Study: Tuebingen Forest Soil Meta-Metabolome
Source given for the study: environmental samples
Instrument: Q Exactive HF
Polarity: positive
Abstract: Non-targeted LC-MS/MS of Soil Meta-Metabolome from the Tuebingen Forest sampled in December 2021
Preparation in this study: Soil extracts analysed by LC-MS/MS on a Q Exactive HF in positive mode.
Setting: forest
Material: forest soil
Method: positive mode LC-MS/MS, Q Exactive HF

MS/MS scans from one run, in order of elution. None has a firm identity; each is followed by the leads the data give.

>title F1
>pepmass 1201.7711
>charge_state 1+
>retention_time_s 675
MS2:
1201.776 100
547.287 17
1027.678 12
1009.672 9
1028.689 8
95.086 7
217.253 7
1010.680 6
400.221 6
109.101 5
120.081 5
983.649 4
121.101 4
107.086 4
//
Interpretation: Low-mass fragments fit 120.081 C8H10N+, 109.101 C8H13+, 107.086 C8H11+, 95.086 C7H11+. Commonly read as 120.081 (phenylalanine immonium), though other structures fit.

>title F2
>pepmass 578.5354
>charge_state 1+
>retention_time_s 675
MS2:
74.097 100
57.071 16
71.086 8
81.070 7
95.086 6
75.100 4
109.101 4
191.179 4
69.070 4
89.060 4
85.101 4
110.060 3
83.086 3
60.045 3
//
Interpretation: Low-mass fragments fit 95.086 C7H11+, 81.070 C6H9+.

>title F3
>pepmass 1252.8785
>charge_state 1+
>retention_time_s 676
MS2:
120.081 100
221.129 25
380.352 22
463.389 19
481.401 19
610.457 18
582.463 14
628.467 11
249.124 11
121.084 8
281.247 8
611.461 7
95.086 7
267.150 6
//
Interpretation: Low-mass fragments fit 120.081 C8H10N+, 95.086 C7H11+. Commonly read as 120.081 (phenylalanine immonium), though other structures fit.

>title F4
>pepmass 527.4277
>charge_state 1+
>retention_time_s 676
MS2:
527.428 100 [C29H60NaO6+ (precursor)]
89.060 11
74.097 8
133.086 5
95.086 4 [C7H11+]
217.783 4
69.071 4 [C5H9+]
81.070 4 [C6H9+]
57.071 3 [C4H9+]
97.101 3 [C7H13+]
71.086 3 [C5H11+]
109.101 3 [C8H13+]
83.086 3 [C6H11+]
121.101 2
//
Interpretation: Likely formula C29H60O6 ([M+Na]+, ion C29H60NaO6+). Class: Organooxygen compounds. This ion alone may not settle the call.

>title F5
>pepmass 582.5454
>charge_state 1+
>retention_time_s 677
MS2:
74.097 100
89.060 64
57.071 44 [C4H9+]
71.086 33 [C5H11+]
133.086 30
85.102 19 [C6H13+]
59.050 17 [C3H7O+]
177.112 7
95.086 7 [C7H11+]
69.070 6 [C5H9+]
81.070 5 [C6H9+]
109.102 5 [C8H13+]
60.045 5
93.070 5 [C7H9+]
//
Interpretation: Tentative composition C36H72NO4+.

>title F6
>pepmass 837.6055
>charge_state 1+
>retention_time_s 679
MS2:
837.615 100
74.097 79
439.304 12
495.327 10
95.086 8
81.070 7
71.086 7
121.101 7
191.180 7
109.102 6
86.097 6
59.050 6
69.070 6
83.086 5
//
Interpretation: Low-mass fragments fit 109.102 C8H13+, 95.086 C7H11+, 86.097 C5H12N+, 83.086 C6H11+, 81.070 C6H9+, 71.086 C5H11+, 69.070 C5H9+.

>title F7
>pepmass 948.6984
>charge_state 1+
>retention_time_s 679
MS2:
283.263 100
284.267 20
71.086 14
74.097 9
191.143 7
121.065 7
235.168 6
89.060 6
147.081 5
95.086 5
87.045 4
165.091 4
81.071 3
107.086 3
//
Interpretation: Low-mass fragments fit 121.065 C8H9O+, 89.060 C4H9O2+.

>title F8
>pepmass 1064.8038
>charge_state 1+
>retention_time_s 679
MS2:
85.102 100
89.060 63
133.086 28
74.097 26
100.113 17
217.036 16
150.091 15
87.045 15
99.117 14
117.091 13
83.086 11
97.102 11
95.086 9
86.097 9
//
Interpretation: Low-mass fragments fit 117.091 C6H13O2+, 100.113 C6H14N+, 99.117 C7H15+, 97.102 C7H13+, 95.086 C7H11+, 89.060 C4H9O2+, 87.045 C4H7O2+, 86.097 C5H12N+, 85.102 C6H13+. Commonly read as 89.060 (polyethylene glycol unit), though other structures fit.

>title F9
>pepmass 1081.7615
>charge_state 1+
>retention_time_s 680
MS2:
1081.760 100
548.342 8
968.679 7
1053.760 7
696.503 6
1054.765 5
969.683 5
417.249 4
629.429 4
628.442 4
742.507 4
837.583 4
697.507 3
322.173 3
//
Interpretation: Not annotated.

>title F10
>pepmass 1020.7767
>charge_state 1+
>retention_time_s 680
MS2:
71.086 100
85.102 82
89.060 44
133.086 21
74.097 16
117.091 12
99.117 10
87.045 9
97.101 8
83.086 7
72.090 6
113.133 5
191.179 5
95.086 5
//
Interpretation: Low-mass fragments fit 117.091 C6H13O2+, 113.133 C8H17+, 99.117 C7H15+, 97.101 C7H13+, 95.086 C7H11+, 89.060 C4H9O2+, 87.045 C4H7O2+, 85.102 C6H13+, 83.086 C6H11+. Commonly read as 89.060 (polyethylene glycol unit), though other structures fit.

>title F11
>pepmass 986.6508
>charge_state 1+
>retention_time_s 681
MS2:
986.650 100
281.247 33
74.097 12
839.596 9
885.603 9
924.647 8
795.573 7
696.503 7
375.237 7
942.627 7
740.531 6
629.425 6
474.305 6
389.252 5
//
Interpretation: Low-mass fragments fit 74.097 C4H12N+.

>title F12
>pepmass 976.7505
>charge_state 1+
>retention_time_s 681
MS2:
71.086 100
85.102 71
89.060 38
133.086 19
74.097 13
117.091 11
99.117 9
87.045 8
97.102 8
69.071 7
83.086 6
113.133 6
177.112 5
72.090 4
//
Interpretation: Low-mass fragments fit 117.091 C6H13O2+, 113.133 C8H17+, 99.117 C7H15+, 97.102 C7H13+, 89.060 C4H9O2+, 87.045 C4H7O2+, 85.102 C6H13+. Commonly read as 89.060 (polyethylene glycol unit), though other structures fit.

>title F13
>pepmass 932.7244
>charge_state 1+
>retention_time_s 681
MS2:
71.086 100 [C5H11+]
85.102 70 [C6H13+]
89.060 30 [C4H9O2+]
133.086 17
117.091 10 [C6H13O2+]
99.117 9 [C7H15+]
74.097 9
97.102 8 [C7H13+]
83.086 7 [C6H11+]
69.071 7 [C5H9+]
87.045 6 [C4H7O2+]
72.089 5
111.117 5 [C8H15+]
141.164 4 [C10H21+]
//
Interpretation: Likely formula C48H98O15 ([M+NH4]+, ion C48H102NO15+). Class: Organooxygen compounds.
Ranked candidates for C48H98O15 [M+NH4]+: CCCCCCCCCCCCCCOCC(C)OCC(C)OCC(C)OCC(C)OCC(C)OCC(C)OCCOCCOCCOCCOCCOCCOCCOCCO (in silico) (0.13); other (0.87)

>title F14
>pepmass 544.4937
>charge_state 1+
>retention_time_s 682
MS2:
60.045 100 [C2H6NO+]
282.279 46 [C18H36NO+]
191.180 32 [C14H23+]
264.268 25 [C18H34N+]
95.086 19 [C7H11+]
81.070 18 [C6H9+]
74.097 18 [C4H12N+]
300.289 15 [C18H38NO2+]
109.102 14 [C8H13+]
69.071 14 [C5H9+]
526.484 14 [C32H64NO4+ (H2O lost)]
121.101 13
57.071 13 [C4H9+]
107.086 12 [C8H11+]
//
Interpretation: Tentatively the lipid Cer 32:0;O4 (C32H65NO5, [M+H]+).

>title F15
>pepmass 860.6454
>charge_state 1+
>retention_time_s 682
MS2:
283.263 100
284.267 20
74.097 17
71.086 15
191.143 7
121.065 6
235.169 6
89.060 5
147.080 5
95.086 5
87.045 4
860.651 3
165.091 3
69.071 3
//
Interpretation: Low-mass fragments fit 121.065 C8H9O+, 89.060 C4H9O2+.

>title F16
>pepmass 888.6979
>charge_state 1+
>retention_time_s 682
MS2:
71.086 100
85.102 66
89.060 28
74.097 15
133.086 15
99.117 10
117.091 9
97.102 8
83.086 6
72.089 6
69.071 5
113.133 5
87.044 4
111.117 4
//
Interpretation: Low-mass fragments fit 117.091 C6H13O2+, 113.133 C8H17+, 99.117 C7H15+, 97.102 C7H13+, 89.060 C4H9O2+, 85.102 C6H13+, 83.086 C6H11+. Commonly read as 89.060 (polyethylene glycol unit), though other structures fit.

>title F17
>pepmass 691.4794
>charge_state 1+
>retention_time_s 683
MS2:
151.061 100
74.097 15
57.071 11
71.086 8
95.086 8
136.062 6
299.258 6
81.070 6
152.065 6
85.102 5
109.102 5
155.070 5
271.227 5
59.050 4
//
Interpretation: Low-mass fragments fit 151.061 C6H7N4O+, 136.062 C5H6N5+, 95.086 C7H11+.

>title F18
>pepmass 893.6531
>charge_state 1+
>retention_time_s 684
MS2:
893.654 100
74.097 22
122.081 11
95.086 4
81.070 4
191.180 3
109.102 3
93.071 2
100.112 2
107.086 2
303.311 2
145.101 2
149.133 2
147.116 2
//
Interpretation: Low-mass fragments fit 149.133 C11H17+, 122.081 C4H12NO3+, 109.102 C8H13+, 107.086 C8H11+, 100.112 C6H14N+, 95.086 C7H11+.

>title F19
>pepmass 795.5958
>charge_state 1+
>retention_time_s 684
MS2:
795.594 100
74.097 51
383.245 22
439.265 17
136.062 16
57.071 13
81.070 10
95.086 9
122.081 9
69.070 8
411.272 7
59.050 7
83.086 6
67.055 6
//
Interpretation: Low-mass fragments fit 136.062 C5H6N5+, 122.081 C4H12NO3+, 95.086 C7H11+, 83.086 C6H11+, 81.070 C6H9+, 69.070 C5H9+, 59.050 C3H7O+. Commonly read as 136.062 (protonated adenine), though other structures fit.

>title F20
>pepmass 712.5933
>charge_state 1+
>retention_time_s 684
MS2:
74.097 100
57.071 72 [C4H9+]
71.086 63 [C5H11+]
85.102 39 [C6H13+]
59.050 31 [C3H7O+]
84.081 14
95.086 13 [C7H11+]
89.060 13
81.070 13 [C6H9+]
109.101 9 [C8H13+]
60.045 9
69.070 9 [C5H9+]
255.210 8 [C19H27+]
83.086 8 [C6H11+]
//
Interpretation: The ion is C38H82NO10+. Class: Organooxygen compounds. This scan alone may not settle the call.

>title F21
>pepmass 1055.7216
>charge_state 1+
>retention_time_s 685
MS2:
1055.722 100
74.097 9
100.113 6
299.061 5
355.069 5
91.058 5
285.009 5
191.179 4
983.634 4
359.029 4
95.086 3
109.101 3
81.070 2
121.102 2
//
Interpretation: Low-mass fragments fit 109.101 C8H13+, 95.086 C7H11+, 81.070 C6H9+.

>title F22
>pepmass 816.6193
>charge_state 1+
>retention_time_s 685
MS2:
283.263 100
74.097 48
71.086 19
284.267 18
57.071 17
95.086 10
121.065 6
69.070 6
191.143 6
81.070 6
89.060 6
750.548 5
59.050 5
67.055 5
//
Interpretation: Low-mass fragments fit 121.065 C8H9O+, 95.086 C7H11+, 89.060 C4H9O2+, 69.070 C5H9+.

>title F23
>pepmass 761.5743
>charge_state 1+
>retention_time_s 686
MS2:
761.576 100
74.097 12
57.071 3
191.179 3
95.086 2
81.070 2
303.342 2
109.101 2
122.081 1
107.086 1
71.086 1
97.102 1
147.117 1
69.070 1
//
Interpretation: The ion is C40H82NaO11+. This ion alone may not settle the call.

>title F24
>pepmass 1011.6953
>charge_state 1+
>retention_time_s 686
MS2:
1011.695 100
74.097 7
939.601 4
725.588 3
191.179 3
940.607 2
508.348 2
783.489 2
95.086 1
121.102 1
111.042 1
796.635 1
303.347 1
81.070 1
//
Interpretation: Low-mass fragments fit 95.086 C7H11+, 81.070 C6H9+.

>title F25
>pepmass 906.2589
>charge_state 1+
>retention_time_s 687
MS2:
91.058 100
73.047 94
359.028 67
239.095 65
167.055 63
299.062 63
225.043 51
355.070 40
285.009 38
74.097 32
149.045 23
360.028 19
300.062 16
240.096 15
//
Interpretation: Reads as siloxane background ion.

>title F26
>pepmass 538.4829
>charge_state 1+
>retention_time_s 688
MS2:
250.253 100 [C17H32N+]
74.097 92 [C4H12N+]
264.268 76 [C18H34N+]
89.060 64
57.071 32 [C4H9+]
133.086 32
238.252 24 [C16H32N+]
81.070 22 [C6H9+]
95.086 21 [C7H11+]
60.045 21 [C2H6NO+]
69.070 20 [C5H9+]
265.272 20
71.086 19 [C5H11+]
56.050 18 [C3H6N+]
//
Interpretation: Tentative composition C33H64NO4+.

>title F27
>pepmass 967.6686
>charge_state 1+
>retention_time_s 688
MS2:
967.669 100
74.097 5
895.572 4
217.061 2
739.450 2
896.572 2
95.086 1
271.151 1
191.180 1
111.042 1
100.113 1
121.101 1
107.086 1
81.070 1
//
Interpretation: Low-mass fragments fit 107.086 C8H11+, 100.113 C6H14N+, 95.086 C7H11+, 81.070 C6H9+, 74.097 C4H12N+.

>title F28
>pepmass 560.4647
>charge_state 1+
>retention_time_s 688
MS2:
560.464 100 [C33H63NNaO4+ (precursor)]
74.097 15 [C4H12N+]
57.071 14 [C4H9+]
191.179 12 [C14H23+]
71.086 12 [C5H11+]
95.086 9 [C7H11+]
89.060 7
81.070 7 [C6H9+]
85.101 6 [C6H13+]
109.101 6 [C8H13+]
59.050 5 [C3H7O+]
163.148 4 [C12H19+]
135.117 4
133.086 4
//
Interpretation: Tentatively the lipid Cer 33:2;O3 (C33H63NO4, [M+Na]+). This ion alone may not settle the call.

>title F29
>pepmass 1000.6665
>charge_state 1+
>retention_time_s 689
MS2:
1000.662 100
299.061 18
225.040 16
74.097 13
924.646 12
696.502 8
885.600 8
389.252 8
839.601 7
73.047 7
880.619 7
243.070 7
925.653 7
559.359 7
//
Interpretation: Low-mass fragments fit 74.097 C4H12N+.
